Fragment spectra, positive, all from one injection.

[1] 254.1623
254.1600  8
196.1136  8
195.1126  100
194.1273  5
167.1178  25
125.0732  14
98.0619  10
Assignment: [M+H]+ of C11H19N5O2; a weak lead is Verpacamide A, NC(N)=NCCCC1NC(=O)C2CCCN2C1=O or something close to it. Likely class: Carboxylic acids and derivatives. Retention 37 s.
Peak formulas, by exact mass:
- 254.1600: C11H20N5O2+ (precursor)
- 195.1126: C10H15N2O2+ (loss of CH5N3)
- 194.1273: C10H16N3O+ (loss of CH4N2O)
- 167.1178: C9H15N2O+ (loss of C2H5N3O)
- 98.0619: C5H8NO+ (loss of C6H12N4O)
Candidates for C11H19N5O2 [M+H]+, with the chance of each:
- Verpacamide A, NC(N)=NCCCC1NC(=O)C2CCCN2C1=O, p=66%
- none of these, p=34%

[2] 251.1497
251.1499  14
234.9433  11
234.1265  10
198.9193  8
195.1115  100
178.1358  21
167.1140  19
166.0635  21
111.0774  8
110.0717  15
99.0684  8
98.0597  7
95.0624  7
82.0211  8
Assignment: Ion C12H19N4O2+, likely [M+H]+ of C12H18N4O2; structure open. Likely class: Carboxylic acids and derivatives. A better scan would help confirm this. Retention 38 s.
Peak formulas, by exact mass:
- 251.1499: C12H19N4O2+ (precursor)
- 195.1115: C10H15N2O2+ (loss of C2H4N2)
- 110.0717: C5H8N3+ (loss of C7H11NO2)
- 98.0597: C5H8NO+ (loss of C7H11N3O)
Candidates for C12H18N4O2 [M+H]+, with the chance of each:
- Cyclo(histidyl-leucyl), CC(C)CC1NC(=O)C(Cc2cnc[nH]2)NC1=O, p=30%
- none of these, p=70%

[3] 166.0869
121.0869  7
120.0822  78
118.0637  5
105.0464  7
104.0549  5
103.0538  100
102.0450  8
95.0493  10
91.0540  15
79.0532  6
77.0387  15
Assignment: [M+H]+ of C9H11NO2; best candidate, uncertain: Phenylalanine, NC(Cc1ccccc1)C(=O)O. Retention 39 s.
Peak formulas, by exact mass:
- 120.0822: C8H10N+ (loss of CH2O2)
- 118.0637: C8H8N+ (loss of CH4O2)
- 103.0538: C8H7+ (loss of CH5NO2)
- 95.0493: C6H7O+ (loss of C3H5NO)
- 91.0540: C7H7+ (loss of C2H5NO2)
- 79.0532: C6H7+ (loss of C3H5NO2)
- 77.0387: C6H5+ (loss of C3H7NO2)
Candidates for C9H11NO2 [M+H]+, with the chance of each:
- Phenylalanine, NC(Cc1ccccc1)C(=O)O, p=67%
- none of these, p=33%

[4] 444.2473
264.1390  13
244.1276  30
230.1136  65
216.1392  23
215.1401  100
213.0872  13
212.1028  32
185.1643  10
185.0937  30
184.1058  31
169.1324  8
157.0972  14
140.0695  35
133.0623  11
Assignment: Ion C19H34N5O7+, likely [M+H]+ of C19H33N5O7; structure open. Retention 102 s.
Peak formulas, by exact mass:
- 230.1136: C9H16N3O4+
- 216.1392: C14H18NO+
- 215.1401: C10H19N2O3+
- 213.0872: C9H13N2O4+
- 212.1028: C9H14N3O3+
- 185.1643: C10H21N2O+
- 185.0937: C8H13N2O3+
- 169.1324: C9H17N2O+
- 157.0972: C7H13N2O2+
- 140.0695: C7H10NO2+
- 133.0623: C4H9N2O3+
Candidates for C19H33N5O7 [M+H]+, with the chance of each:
- CC(C)C(NC(=O)C1CCCN1C(=O)C(NC(=O)C(N)CCC(N)=O)C(C)O)C(=O)O (in silico), p=14%
- CC(C)C(NC(=O)C1CCCN1C(=O)C(CCC(N)=O)NC(=O)C(N)C(C)O)C(=O)O (in silico), p=3%
- none of these, p=83%

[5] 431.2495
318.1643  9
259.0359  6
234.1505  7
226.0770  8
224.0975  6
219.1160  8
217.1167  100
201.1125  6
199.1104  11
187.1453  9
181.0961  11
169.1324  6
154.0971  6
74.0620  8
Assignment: Ion C19H35N4O7+, likely [M+H]+ of C19H34N4O7; structure open. Likely class: Polypeptides. A better scan would help confirm this. Retention 102 s.
Peak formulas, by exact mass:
- 318.1643: C13H24N3O6+ (loss of C6H11NO)
- 234.1505: C14H20NO2+ (loss of C5H15N3O5)
- 219.1160: C17H15+
- 217.1167: C9H17N2O4+
- 187.1453: C9H19N2O2+
- 181.0961: C9H13N2O2+
- 169.1324: C9H17N2O+
- 154.0971: C7H12N3O+

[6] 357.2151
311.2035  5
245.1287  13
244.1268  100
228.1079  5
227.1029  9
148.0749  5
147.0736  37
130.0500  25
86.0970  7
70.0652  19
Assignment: Ion C16H29N4O5+, likely [M+H]+ of C16H28N4O5; structure open. A better scan would help confirm this. Retention 104 s.
Peak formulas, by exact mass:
- 244.1268: C10H18N3O4+ (loss of C6H11NO)
- 227.1029: C10H15N2O4+ (loss of C6H14N2O)
- 130.0500: C5H8NO3+
- 86.0970: C5H12N+
- 70.0652: C4H8N+
Candidates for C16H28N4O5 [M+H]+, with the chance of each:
- Ile-Pro-Gln, CCC(C)C(N)C(=O)N1CCCC1C(=O)NC(CCC(N)=O)C(=O)O, p=11%
- Leu-Pro-Gln, CC(C)CC(N)C(=O)N1CCCC1C(=O)NC(CCC(N)=O)C(=O)O, p=7%
- none of these, p=82%

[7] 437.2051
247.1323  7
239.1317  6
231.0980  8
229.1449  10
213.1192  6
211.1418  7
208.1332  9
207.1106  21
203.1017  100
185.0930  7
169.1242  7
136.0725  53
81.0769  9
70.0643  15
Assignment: Ion C20H29N4O7+, likely [M+H]+ of C20H28N4O7; structure open. Likely class: Polypeptides. A better scan would help confirm this. Retention 104 s.
Peak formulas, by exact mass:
- 247.1323: C15H19O3+ (loss of C5H10N4O4)
- 239.1317: C14H15N4+ (loss of C6H14O7)
- 231.0980: C9H15N2O5+
- 213.1192: C5H17N4O5+
- 208.1332: C12H18NO2+
- 203.1017: C8H15N2O4+
- 185.0930: C8H13N2O3+
- 169.1242: C10H17O2+
- 136.0725: C3H10N3O3+
- 70.0643: C4H8N+
Candidates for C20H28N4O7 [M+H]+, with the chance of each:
- CC(NC(=O)C(N)Cc1ccc(O)cc1)C(=O)N1CCCC1C(=O)NC(CO)C(=O)O (in silico), p=9%
- CC(N)C(=O)NC(Cc1ccc(O)cc1)C(=O)N1CCCC1C(=O)NC(CO)C(=O)O (in silico), p=6%
- none of these, p=85%

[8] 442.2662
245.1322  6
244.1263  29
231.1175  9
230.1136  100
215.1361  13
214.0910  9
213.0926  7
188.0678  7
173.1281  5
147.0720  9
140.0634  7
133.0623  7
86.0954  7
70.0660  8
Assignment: Best ion formula, uncertain: C20H36N5O6+. A better scan would help confirm this. Retention 106 s.
Peak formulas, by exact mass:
- 230.1136: C9H16N3O4+
- 213.0926: C14H13O2+
- 173.1281: C8H17N2O2+
- 133.0623: C4H9N2O3+
- 86.0954: C5H12N+
- 70.0660: C4H8N+
Candidates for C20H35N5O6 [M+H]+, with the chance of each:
- CCC(C)C(N)C(=O)NC(C(=O)N1CCCC1C(=O)NC(CC(N)=O)C(=O)O)C(C)C (in silico), p=7%
- CC(C)CC(N)C(=O)NC(C(=O)N1CCCC1C(=O)NC(CC(N)=O)C(=O)O)C(C)C (in silico), p=3%
- none of these, p=90%

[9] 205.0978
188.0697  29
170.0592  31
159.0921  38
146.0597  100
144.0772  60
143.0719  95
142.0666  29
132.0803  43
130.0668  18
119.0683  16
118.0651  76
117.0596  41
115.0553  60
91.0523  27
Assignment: Ion C11H13N2O2+, likely [M+H]+ of C11H12N2O2; structure open. Likely class: Indoles and derivatives. Retention 108 s.
Peak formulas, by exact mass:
- 188.0697: C11H10NO2+ (loss of NH3)
- 170.0592: C11H8NO+ (loss of H2O + NH3)
- 159.0921: C10H11N2+ (loss of CH2O2)
- 146.0597: C9H8NO+ (loss of C2H5NO)
- 142.0666: C10H8N+ (loss of CH5NO2)
- 132.0803: C9H10N+ (loss of C2H3NO2)
- 130.0668: C9H8N+ (loss of C2H5NO2)
- 118.0651: C8H8N+ (loss of C3H5NO2)
- 115.0553: C9H7+ (loss of C2H6N2O2)
Candidates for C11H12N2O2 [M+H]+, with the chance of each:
- Tryptophan, NC(Cc1c[nH]c2ccccc12)C(=O)O, p=15%
- none of these, p=85%

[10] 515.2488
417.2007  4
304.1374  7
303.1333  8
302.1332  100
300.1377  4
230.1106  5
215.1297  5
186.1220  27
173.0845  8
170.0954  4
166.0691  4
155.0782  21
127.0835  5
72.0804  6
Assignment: Ion C21H35N6O9+, likely [M+H]+ of C21H34N6O9; structure open. A better scan would help confirm this. Retention 109 s.
Peak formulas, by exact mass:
- 300.1377: C9H22N3O8+
- 170.0954: C12H12N+
- 72.0804: C4H10N+
Candidates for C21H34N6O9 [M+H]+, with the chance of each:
- CC(C)C(NC(=O)C(N)CC(N)=O)C(=O)N1CCCC1C(=O)NCC(=O)NC(CCC(=O)O)C(=O)O (in silico), p=15%
- none of these, p=85%

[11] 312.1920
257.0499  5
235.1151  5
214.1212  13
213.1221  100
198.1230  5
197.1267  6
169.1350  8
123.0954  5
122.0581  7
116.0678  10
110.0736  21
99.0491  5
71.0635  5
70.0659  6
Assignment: [M+H]+ of C15H25N3O4; a weak lead is Val-pro-pro, CC(C)C(N)C(=O)N1CCCC1C(=O)N1CCCC1C(=O)O or something close to it. Retention 111 s.
Peak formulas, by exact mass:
- 214.1212: C14H16NO+ (loss of CH10N2O3)
- 213.1221: C10H17N2O3+ (loss of C5H9NO)
- 198.1230: C9H16N3O2+ (loss of C6H10O2)
- 197.1267: C10H17N2O2+ (loss of C5H9NO2)
- 169.1350: C9H17N2O+ (loss of C6H9NO3)
- 70.0659: C4H8N+
Candidates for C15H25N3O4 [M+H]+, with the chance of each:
- Val-pro-pro, CC(C)C(N)C(=O)N1CCCC1C(=O)N1CCCC1C(=O)O, p=52%
- CCCC(N)C(=O)N1CCCC1C(=O)N1CCCC1C(=O)O (in silico), p=4%
- none of these, p=44%

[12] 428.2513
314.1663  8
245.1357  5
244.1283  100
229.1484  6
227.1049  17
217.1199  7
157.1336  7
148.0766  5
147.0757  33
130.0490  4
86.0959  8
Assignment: Ion C19H34N5O6+, likely [M+H]+ of C19H33N5O6; structure open. Likely class: Polypeptides. A better scan would help confirm this. Retention 115 s.
Peak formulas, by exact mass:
- 245.1357: C12H21O5+ (loss of C7H13N5O)
- 244.1283: C10H18N3O4+ (loss of C9H16N2O2)
- 157.1336: C8H17N2O+
- 147.0757: C5H11N2O3+
- 130.0490: C5H8NO3+
- 86.0959: C5H12N+
Candidates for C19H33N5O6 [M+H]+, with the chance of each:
- CCC(C)C(NC(=O)C(C)N)C(=O)N1CCCC1C(=O)NC(CCC(N)=O)C(=O)O (in silico), p=11%
- CC(C)CC(NC(=O)C(C)N)C(=O)N1CCCC1C(=O)NC(CCC(N)=O)C(=O)O (in silico), p=7%
- none of these, p=82%

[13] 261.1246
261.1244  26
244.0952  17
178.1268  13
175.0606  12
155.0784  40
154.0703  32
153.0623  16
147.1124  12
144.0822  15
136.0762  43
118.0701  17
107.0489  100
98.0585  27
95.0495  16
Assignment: [M+H]+ of C14H16N2O3; a weak lead is cyclo(tyrosyl-prolyl), O=C1NC(Cc2ccc(O)cc2)C(=O)N2CCCC12 or something close to it. Likely class: Carboxylic acids and derivatives. Retention 116 s.
Peak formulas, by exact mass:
- 261.1244: C14H17N2O3+ (precursor)
- 244.0952: C14H14NO3+ (loss of NH3)
- 144.0822: C10H10N+ (loss of C4H7NO3)
- 136.0762: C8H10NO+ (loss of C6H7NO2)
- 107.0489: C7H7O+ (loss of C7H10N2O2)
- 98.0585: C5H8NO+ (loss of C9H9NO2)
- 95.0495: C6H7O+ (loss of C8H10N2O2)
Candidates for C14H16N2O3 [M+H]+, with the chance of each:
- cyclo(tyrosyl-prolyl), O=C1NC(Cc2ccc(O)cc2)C(=O)N2CCCC12, p=58%
- none of these, p=42%

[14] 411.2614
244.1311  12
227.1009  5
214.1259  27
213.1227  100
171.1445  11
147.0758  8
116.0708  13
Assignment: [M+H]+ of C20H34N4O5; a weak lead is CC(C)C(N)C(=O)NC(C(=O)N1CCCC1C(=O)N1CCCC1C(=O)O)C(C)C or something close to it. Likely class: Polypeptides. Retention 119 s.
Peak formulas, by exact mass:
- 244.1311: C10H18N3O4+ (loss of C10H17NO)
- 227.1009: C10H15N2O4+ (loss of C10H20N2O)
- 213.1227: C10H17N2O3+ (loss of C10H18N2O2)
- 147.0758: C5H11N2O3+
- 116.0708: C5H10NO2+
Candidates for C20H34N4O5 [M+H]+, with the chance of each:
- CC(C)C(N)C(=O)NC(C(=O)N1CCCC1C(=O)N1CCCC1C(=O)O)C(C)C, p=68%
- none of these, p=32%

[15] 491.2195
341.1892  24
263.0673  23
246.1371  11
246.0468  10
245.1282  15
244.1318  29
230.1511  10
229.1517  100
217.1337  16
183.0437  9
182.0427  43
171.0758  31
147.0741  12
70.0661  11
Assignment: Best ion formula, uncertain: C20H35N4O8S+. Retention 121 s.
Peak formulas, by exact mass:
- 245.1282: C14H17N2O2+
- 230.1511: C10H20N3O3+
- 217.1337: C13H17N2O+
- 171.0758: C7H11N2O3+
- 70.0661: C4H8N+

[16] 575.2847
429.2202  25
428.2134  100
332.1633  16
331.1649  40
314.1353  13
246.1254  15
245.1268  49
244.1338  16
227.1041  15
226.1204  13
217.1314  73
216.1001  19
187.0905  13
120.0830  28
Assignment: [M+H]+ of C27H38N6O8; a weak lead is NC(=O)CCC(NC(=O)C1CCCN1C(=O)C1CCCN1C(=O)C(N)Cc1ccccc1)C(=O)NC(CO)C(=O)O or something close to it. Likely class: Polypeptides. A better scan would help confirm this. Retention 121 s.
Peak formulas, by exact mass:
- 244.1338: C15H18NO2+
Candidates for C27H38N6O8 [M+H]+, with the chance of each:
- NC(=O)CCC(NC(=O)C1CCCN1C(=O)C1CCCN1C(=O)C(N)Cc1ccccc1)C(=O)NC(CO)C(=O)O, p=66%
- none of these, p=34%

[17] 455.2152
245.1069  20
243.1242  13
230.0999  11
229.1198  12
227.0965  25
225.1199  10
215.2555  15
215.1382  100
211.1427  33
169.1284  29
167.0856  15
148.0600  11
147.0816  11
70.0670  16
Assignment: Ion C20H31N4O8+, likely [M+H]+ of C20H30N4O8; structure open. A better scan would help confirm this. Retention 125 s.
Peak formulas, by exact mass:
- 227.0965: C5H15N4O6+
- 225.1199: C6H17N4O5+
- 215.1382: C10H19N2O3+
- 211.1427: C11H19N2O2+
- 167.0856: C13H11+
- 148.0600: C5H10NO4+
- 147.0816: C10H11O+
- 70.0670: C4H8N+
Candidates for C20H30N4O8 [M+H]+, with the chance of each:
- CC(C)C(NC(=O)C1CCCN1C(=O)C(CCC(=O)O)NC(=O)C1CCC(=O)N1)C(=O)O (in silico), p=13%
- none of these, p=87%

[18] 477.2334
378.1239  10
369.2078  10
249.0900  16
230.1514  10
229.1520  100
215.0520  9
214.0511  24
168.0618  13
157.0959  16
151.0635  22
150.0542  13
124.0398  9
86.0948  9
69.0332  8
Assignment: Ion C20H37N4O7S+, likely [M+H]+ of C20H36N4O7S; structure open. Retention 125 s.
Peak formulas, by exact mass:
- 229.1520: C11H21N2O3+
- 168.0618: C3H10N3O5+
- 157.0959: C7H13N2O2+
- 150.0542: C8H8NO2+
- 124.0398: C6H6NO2+
- 86.0948: C5H12N+
- 69.0332: C4H5O+

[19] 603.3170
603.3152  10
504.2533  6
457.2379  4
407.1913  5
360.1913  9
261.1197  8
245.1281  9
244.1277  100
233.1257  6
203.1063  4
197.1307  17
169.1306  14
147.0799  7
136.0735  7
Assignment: [M+H]+ of C29H42N6O8; probably CC(C)C(N)C(=O)N1CCCC1C(=O)NC(Cc1ccc(O)cc1)C(=O)N1CCCC1C(=O)NC(CCC(N)=O)C(=O)O or a near isomer. Likely class: Polypeptides. Retention 125 s.
Peak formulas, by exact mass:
- 603.3152: C29H43N6O8+ (precursor)
- 261.1197: C9H17N4O5+
- 147.0799: C10H11O+
Candidates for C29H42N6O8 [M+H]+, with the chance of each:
- CC(C)C(N)C(=O)N1CCCC1C(=O)NC(Cc1ccc(O)cc1)C(=O)N1CCCC1C(=O)NC(CCC(N)=O)C(=O)O, p=76%
- none of these, p=24%

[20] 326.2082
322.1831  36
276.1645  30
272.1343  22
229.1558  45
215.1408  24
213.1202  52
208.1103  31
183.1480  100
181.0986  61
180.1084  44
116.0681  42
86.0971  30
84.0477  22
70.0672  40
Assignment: Best ion formula, uncertain: C16H28N3O4+. A better scan would help confirm this. Some main peaks are unassigned, so the spectrum may be mixed. Retention 129 s.

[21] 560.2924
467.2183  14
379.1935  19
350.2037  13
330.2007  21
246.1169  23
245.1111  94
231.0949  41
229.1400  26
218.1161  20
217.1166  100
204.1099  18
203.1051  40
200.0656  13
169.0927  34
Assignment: Ion C24H42N5O10+, likely [M+H]+ of C24H41N5O10; structure open. Likely class: Polypeptides. A better scan would help confirm this. Retention 133 s.
Peak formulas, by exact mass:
- 467.2183: C21H31N4O8+ (loss of C3H11NO2)
- 200.0656: C7H10N3O4+
Candidates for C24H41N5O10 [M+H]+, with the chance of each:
- CCC(C)C(NC(=O)C(CCC(=O)O)NC(=O)C(N)C(C)O)C(=O)N1CCCC1C(=O)NC(C(=O)O)C(C)O (in silico), p=11%
- CC(C)CC(NC(=O)C(CCC(=O)O)NC(=O)C(N)C(C)O)C(=O)N1CCCC1C(=O)NC(C(=O)O)C(C)O (in silico), p=7%
- none of these, p=82%

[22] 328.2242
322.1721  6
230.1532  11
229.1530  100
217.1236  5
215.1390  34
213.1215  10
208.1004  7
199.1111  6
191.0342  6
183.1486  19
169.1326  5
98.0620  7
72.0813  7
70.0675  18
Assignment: Ion C16H30N3O4+, likely [M+H]+ of C16H29N3O4; structure open. Likely class: Carboxylic acids and derivatives. Retention 133 s.
Peak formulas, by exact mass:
- 230.1532: C15H20NO+ (loss of CH10N2O3)
- 229.1530: C11H21N2O3+ (loss of C5H9NO)
- 217.1236: C14H17O2+ (loss of C2H13N3O2)
- 215.1390: C10H19N2O3+ (loss of C6H11NO)
- 213.1215: C10H17N2O3+ (loss of C6H13NO)
- 199.1111: C14H15O+ (loss of C2H15N3O3)
- 183.1486: C10H19N2O+ (loss of C6H11NO3)
- 169.1326: C9H17N2O+ (loss of C7H13NO3)
- 72.0813: C4H10N+
Candidates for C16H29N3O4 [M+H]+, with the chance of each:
- Diprotin B, CC(C)CC(NC(=O)C1CCCN1C(=O)C(N)C(C)C)C(=O)O, p=21%
- CCC(C)C(NC(=O)C1CCCN1C(=O)C(N)C(C)C)C(=O)O, p=19%
- Ile-Pro-Val, CCC(C)C(N)C(=O)N1CCCC1C(=O)NC(C(=O)O)C(C)C, p=6%
- none of these, p=54%

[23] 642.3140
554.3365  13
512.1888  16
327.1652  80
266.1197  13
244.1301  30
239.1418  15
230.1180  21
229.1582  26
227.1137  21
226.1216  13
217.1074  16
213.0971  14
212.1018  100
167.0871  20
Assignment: Ion C27H44N7O11+, likely [M+H]+ of C27H43N7O11; structure open. A better scan would help confirm this. Retention 136 s.
Peak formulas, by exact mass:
- 512.1888: C22H30N3O11+ (loss of C5H14N4)
- 229.1582: C16H21O+
- 226.1216: C15H16NO+
- 212.1018: C9H14N3O3+

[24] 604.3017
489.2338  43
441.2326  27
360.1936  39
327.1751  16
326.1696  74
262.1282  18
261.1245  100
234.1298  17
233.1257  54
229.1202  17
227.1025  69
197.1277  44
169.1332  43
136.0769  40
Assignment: [M+H]+ of C29H41N5O9; probably beta-casochemotide-1, CC(C)C(NC(=O)C1CCCN1C(=O)C(N)Cc1ccc(O)cc1)C(=O)NC(CCC(=O)O)C(=O)N1CCCC1C(=O)O or a near isomer. Likely class: Polypeptides. Retention 138 s.
Peak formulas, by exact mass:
- 489.2338: C24H33N4O7+ (loss of C5H9NO2)
- 227.1025: C10H15N2O4+
- 197.1277: C10H17N2O2+
- 169.1332: C9H17N2O+
- 136.0769: C8H10NO+
Candidates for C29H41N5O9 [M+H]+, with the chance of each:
- beta-casochemotide-1, CC(C)C(NC(=O)C1CCCN1C(=O)C(N)Cc1ccc(O)cc1)C(=O)NC(CCC(=O)O)C(=O)N1CCCC1C(=O)O, p=73%
- none of these, p=27%

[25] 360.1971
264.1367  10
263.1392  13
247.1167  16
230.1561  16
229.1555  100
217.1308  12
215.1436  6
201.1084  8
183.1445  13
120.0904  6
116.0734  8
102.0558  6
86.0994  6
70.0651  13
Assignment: Best ion formula, uncertain: C16H30N3O4S+. Retention 140 s.
Peak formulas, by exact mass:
- 247.1167: C15H19OS+ (loss of CH11N3O3)
- 229.1555: C11H21N2O3+ (loss of C5H9NOS)
- 215.1436: C15H19O+ (loss of CH11N3O3S)
- 102.0558: C4H8NO2+
- 70.0651: C4H8N+
Candidates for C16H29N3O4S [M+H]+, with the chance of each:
- Met-Pro-Ile, CCC(C)C(NC(=O)C1CCCN1C(=O)C(N)CCSC)C(=O)O, p=38%
- Met-Pro-Leu, CSCCC(N)C(=O)N1CCCC1C(=O)NC(CC(C)C)C(=O)O, p=4%
- none of these, p=58%

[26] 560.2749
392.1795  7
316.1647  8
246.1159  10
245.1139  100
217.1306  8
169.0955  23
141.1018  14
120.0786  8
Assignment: [M+H]+ of C27H37N5O8; probably CC(N)C(=O)N1CCCC1C(=O)NC(Cc1ccccc1)C(=O)N1CCCC1C(=O)NC(CCC(=O)O)C(=O)O or a near isomer. Likely class: Polypeptides. Retention 141 s.
Peak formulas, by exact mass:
- 245.1139: C10H17N2O5+
- 217.1306: C8H17N4O3+
- 141.1018: C7H13N2O+
Candidates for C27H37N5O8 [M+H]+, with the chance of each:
- CC(N)C(=O)N1CCCC1C(=O)NC(Cc1ccccc1)C(=O)N1CCCC1C(=O)NC(CCC(=O)O)C(=O)O, p=76%
- none of these, p=24%

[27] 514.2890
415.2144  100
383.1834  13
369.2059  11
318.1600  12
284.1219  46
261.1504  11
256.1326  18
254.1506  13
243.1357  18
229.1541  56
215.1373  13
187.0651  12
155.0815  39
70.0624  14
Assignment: Ion C23H40N5O8+, likely [M+H]+ of C23H39N5O8; structure open. A better scan would help confirm this. Retention 142 s.
Peak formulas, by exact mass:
- 415.2144: C18H31N4O7+ (loss of C5H9NO)
- 383.1834: C18H27N2O7+ (loss of C5H13N3O)
- 318.1600: C8H24N5O8+ (loss of C15H16)
- 261.1504: C16H21O3+
- 256.1326: C16H18NO2+
- 254.1506: C12H20N3O3+
- 229.1541: C11H21N2O3+
- 155.0815: C7H11N2O2+

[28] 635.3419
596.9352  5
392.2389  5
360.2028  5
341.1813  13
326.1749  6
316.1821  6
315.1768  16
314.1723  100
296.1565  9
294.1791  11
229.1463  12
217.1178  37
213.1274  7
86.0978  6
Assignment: Best ion formula, uncertain: C30H47N6O9+. Another ion of the same compound would help confirm this. Retention 142 s.
Peak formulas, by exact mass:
- 326.1749: C20H24NO3+
- 296.1565: C9H22N5O6+
- 229.1463: C13H17N4+
- 213.1274: C15H17O+
- 86.0978: C5H12N+

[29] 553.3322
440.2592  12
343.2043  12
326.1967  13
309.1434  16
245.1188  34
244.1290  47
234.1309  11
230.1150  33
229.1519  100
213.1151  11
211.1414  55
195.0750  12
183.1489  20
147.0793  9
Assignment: Ion C26H45N6O7+, likely [M+H]+ of C26H44N6O7; structure open. A better scan would help confirm this. Retention 144 s.
Peak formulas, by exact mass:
- 326.1967: C17H28NO5+
- 244.1290: C10H18N3O4+
- 234.1309: C10H20NO5+
- 229.1519: C11H21N2O3+
- 211.1414: C6H19N4O4+
- 183.1489: C10H19N2O+
- 147.0793: C10H11O+
Candidates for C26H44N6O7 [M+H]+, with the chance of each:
- CC(C)CC(N)C(=O)N1CCCC1C(=O)NC(C(=O)N1CCCC1C(=O)NC(CCC(N)=O)C(=O)O)C(C)C, p=30%
- CCC(C)C(N)C(=O)N1CCCC1C(=O)NC(C(=O)N1CCCC1C(=O)NC(CCC(N)=O)C(=O)O)C(C)C (in silico), p=6%
- none of these, p=64%

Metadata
Sample origin: Pseudomonas aeruginosa
Instrument: microTOF LC
Sample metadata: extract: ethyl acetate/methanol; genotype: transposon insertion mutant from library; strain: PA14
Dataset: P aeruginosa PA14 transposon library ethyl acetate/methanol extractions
